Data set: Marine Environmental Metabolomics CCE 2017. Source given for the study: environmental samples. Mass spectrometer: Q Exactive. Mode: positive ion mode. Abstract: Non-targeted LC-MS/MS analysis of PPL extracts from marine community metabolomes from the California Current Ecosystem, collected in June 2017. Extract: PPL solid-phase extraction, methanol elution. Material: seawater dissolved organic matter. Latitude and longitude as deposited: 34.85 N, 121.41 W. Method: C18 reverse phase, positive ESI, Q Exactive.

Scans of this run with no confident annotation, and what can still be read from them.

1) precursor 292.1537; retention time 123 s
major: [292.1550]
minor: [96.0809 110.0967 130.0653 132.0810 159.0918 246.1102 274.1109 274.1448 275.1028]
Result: Fragments with one fitting formula: 159.0918 C10H11N2+, 132.0810 C9H10N+, 130.0653 C9H8N+, 110.0967 C7H12N+, 96.0809 C6H10N+. No confident formula. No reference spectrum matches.

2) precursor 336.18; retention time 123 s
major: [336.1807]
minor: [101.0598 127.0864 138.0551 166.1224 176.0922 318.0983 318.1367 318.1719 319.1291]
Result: Fragments with one fitting formula: 166.1224 C10H16NO+, 138.0551 C7H8NO2+, 127.0864 C6H11N2O+, 101.0598 C5H9O2+. No confident formula. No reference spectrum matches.

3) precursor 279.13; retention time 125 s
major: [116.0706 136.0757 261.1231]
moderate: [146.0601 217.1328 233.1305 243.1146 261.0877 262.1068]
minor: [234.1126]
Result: Fragments with one fitting formula: 136.0757 C8H10NO+, 116.0706 C5H10NO2+. No confident formula. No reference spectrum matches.

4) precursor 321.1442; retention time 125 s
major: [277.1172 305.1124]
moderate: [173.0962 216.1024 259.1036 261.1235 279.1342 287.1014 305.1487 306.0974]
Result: No confident formula. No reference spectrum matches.

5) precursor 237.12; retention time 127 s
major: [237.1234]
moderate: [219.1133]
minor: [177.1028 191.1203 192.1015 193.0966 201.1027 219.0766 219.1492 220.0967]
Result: No confident formula. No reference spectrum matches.

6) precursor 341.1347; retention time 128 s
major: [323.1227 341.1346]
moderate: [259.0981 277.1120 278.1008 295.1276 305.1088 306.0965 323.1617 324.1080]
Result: No confident formula. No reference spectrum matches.

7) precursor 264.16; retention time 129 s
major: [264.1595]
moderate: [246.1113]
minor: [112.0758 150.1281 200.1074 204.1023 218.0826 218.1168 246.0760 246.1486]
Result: Fragments with one fitting formula: 150.1281 C10H16N+, 112.0758 C6H10NO+. No confident formula. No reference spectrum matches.

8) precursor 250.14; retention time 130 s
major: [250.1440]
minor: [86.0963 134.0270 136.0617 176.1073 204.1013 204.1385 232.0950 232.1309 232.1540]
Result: Fragments with one fitting formula: 136.0617 C5H6N5+, 86.0963 C5H12N+. No confident formula. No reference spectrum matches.

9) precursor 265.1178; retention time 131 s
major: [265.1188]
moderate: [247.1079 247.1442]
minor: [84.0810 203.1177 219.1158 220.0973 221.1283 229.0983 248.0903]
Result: Fragments with one fitting formula: 84.0810 C5H10N+. No confident formula. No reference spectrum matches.

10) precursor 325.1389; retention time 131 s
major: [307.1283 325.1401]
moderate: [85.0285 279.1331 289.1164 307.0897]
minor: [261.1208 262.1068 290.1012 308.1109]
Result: Fragments with one fitting formula: 85.0285 C4H5O2+. No confident formula. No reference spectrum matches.

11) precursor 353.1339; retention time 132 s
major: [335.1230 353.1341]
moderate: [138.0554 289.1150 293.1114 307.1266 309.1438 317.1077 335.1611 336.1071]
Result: Fragments with one fitting formula: 138.0554 C7H8NO2+. No confident formula. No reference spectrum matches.

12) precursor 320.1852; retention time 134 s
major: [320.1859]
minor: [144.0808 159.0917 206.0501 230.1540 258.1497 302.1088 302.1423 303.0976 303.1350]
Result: Fragments with one fitting formula: 159.0917 C10H11N2+, 144.0808 C10H10N+. No confident formula. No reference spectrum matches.

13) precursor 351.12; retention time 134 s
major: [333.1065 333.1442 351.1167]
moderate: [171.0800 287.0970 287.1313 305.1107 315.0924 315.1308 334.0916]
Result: No confident formula. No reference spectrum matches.

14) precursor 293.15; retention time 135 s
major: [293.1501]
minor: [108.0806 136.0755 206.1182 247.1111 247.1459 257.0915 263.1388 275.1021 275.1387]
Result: Fragments with one fitting formula: 136.0755 C8H10NO+, 108.0806 C7H10N+. No confident formula. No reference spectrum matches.

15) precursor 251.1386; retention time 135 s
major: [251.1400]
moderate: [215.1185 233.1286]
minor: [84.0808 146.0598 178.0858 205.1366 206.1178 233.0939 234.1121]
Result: Fragments with one fitting formula: 84.0808 C5H10N+. No confident formula. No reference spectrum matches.

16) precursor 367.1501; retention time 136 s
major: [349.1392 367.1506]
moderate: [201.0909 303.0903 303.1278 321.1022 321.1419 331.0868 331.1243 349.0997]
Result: No confident formula. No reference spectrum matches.

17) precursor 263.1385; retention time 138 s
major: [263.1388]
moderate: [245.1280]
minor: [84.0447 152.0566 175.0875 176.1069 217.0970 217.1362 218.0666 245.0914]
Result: Fragments with one fitting formula: 84.0447 C4H6NO+. No confident formula. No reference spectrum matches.

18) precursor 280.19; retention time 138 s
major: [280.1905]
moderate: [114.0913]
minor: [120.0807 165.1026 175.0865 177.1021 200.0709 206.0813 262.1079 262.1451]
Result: Fragments with one fitting formula: 120.0807 C8H10N+, 114.0913 C6H12NO+. No confident formula. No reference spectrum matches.

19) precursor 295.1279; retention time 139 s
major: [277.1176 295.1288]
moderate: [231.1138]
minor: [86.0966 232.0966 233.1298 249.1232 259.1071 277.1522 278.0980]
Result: Fragments with one fitting formula: 86.0966 C5H12N+. No confident formula. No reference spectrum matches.

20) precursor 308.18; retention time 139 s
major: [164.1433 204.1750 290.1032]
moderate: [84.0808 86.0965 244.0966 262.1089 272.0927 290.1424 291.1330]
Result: Fragments with one fitting formula: 164.1433 C11H18N+, 86.0965 C5H12N+, 84.0808 C5H10N+. No confident formula. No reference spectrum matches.

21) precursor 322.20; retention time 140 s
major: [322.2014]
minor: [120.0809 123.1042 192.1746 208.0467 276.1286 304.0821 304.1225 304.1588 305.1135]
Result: Fragments with one fitting formula: 120.0809 C8H10N+. No confident formula. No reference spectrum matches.

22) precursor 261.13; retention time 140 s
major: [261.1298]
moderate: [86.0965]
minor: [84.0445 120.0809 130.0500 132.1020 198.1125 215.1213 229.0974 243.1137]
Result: No confident formula. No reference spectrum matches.

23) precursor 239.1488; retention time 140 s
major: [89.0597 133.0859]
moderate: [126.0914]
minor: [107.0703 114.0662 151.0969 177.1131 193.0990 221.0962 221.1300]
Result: Fragments with one fitting formula: 126.0914 C7H12NO+, 114.0662 C4H8N3O+, 89.0597 C4H9O2+. No confident formula. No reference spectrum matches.

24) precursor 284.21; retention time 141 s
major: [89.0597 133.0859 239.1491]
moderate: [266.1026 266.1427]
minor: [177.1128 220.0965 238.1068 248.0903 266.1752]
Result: No confident formula. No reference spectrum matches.

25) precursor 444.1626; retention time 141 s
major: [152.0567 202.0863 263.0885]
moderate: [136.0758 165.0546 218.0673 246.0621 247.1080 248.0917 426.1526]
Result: Fragments with one fitting formula: 136.0758 C8H10NO+. No confident formula. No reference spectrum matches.

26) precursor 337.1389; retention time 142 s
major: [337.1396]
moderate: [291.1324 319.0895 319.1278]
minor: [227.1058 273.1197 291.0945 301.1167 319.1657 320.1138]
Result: No confident formula. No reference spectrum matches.

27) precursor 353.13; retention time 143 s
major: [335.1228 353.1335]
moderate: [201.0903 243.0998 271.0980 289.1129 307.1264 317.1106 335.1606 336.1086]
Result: Probably not a sample metabolite as such: calcium adduct ion, CaC16H26N2O2Cl+. Confidence 0.71.

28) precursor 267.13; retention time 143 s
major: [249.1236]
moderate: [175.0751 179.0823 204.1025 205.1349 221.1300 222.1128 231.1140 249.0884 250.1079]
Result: Probably not a sample metabolite as such: calcium adduct ion, CaC10H27O3S+. Confidence 0.51.

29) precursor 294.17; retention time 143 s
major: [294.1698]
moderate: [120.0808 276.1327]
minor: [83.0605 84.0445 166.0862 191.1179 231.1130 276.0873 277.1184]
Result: Fragments with one fitting formula: 120.0808 C8H10N+, 84.0445 C4H6NO+, 83.0605 C4H7N2+. No confident formula. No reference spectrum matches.

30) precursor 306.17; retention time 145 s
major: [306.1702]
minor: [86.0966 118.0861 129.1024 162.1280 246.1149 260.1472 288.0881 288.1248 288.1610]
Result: Fragments with one fitting formula: 162.1280 C11H16N+, 129.1024 C6H13N2O+, 118.0861 C5H12NO2+, 86.0966 C5H12N+. No confident formula. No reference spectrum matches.
